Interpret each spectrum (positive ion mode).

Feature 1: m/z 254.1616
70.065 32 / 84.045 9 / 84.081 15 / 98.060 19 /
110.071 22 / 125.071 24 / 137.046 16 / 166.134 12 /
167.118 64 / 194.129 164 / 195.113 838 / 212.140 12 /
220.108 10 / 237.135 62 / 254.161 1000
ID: [M+H]+ of C11H19N5O2; a weak lead is Verpacamide A, NC(N)=NCCCC1NC(=O)C2CCCN2C1=O or something close to it. Likely class: Carboxylic acids and derivatives. It comes off at 42 s.
Candidates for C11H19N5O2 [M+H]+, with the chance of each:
  Verpacamide A, NC(N)=NCCCC1NC(=O)C2CCCN2C1=O: 60%
  other: 40%
Peaks:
  167.118 C9H15N2O+ loss of C2H5N3O
  194.129 C10H16N3O+ loss of CH4N2O
  195.113 C10H15N2O2+ loss of CH5N3
  237.135 C11H17N4O2+ loss of NH3
  254.161 C11H20N5O2+ (precursor)

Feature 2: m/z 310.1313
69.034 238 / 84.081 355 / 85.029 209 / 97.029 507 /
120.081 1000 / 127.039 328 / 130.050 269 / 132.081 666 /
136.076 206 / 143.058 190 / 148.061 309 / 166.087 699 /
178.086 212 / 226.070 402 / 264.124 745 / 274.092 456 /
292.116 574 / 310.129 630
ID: Best ion formula, uncertain: C15H20NO6+. It comes off at 44 s.
Peaks:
  69.034 C4H5O+
  84.081 C5H10N+
  85.029 C4H5O2+
  97.029 C5H5O2+
  120.081 C8H10N+ loss of C7H10O6
  127.039 C6H7O3+ loss of C9H13NO3
  130.050 C5H8NO3+ loss of C10H12O3
  132.081 C9H10N+ loss of C6H10O6
  136.076 C8H10NO+ loss of C7H10O5
  148.061 C5H10NO4+ loss of C10H10O2
  166.087 C9H12NO2+ loss of C6H8O4
  178.086 C10H12NO2+ loss of C5H8O4
  226.070 C10H12NO5+ loss of C5H8O
  264.124 C14H18NO4+ loss of CH2O2
  310.129 C15H20NO6+ (precursor)

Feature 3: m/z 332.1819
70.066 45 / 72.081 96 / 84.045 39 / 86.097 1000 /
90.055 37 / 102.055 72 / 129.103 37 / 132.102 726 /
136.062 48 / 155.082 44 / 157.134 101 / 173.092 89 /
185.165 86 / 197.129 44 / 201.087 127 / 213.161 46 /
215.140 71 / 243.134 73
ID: [M+H]+ of C14H25N3O6; a weak lead is Ala-Glu-Ile, CCC(C)C(NC(=O)C(CCC(=O)O)NC(=O)C(C)N)C(=O)O or something close to it. It comes off at 45 s.
Candidates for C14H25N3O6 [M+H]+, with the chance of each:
  Glu-Ala-Ile, CCC(C)C(NC(=O)C(C)NC(=O)C(N)CCC(=O)O)C(=O)O: 6%
  Ala-Glu-Ile, CCC(C)C(NC(=O)C(CCC(=O)O)NC(=O)C(C)N)C(=O)O: 5%
  other: 89%
Peaks:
  70.066 C4H8N+
  72.081 C4H10N+
  86.097 C5H12N+
  102.055 C4H8NO2+
  132.102 C6H14NO2+
  155.082 C7H11N2O2+ loss of C7H15NO4
  157.134 C8H17N2O+ loss of C6H9NO5
  173.092 C7H13N2O3+ loss of C7H13NO3
  185.165 C10H21N2O+ loss of C4H5NO5
  197.129 C10H17N2O2+ loss of C4H9NO4
  201.087 C8H13N2O4+ loss of C6H13NO2
  213.161 C11H21N2O2+ loss of C3H5NO4
  215.140 C10H19N2O3+ loss of C4H7NO3
  243.134 C11H19N2O4+ loss of C3H7NO2

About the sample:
Species: Bacteroides thetaiotaomicron
MS platform: Q Exactive
Preparation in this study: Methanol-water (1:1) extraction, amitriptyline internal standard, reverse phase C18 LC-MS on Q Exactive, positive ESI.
Sample metadata: method: C18 reverse phase, positive ESI, Q Exactive; treatment: reference chemical mix; material: culture supernatant; dose: 10 uL; strain: VPI-5482; medium: diluted BHI; setting: anaerobic; time: 12 h; extract: methanol-water (1:1)
Study: Bacteroides thetaiotaomicron
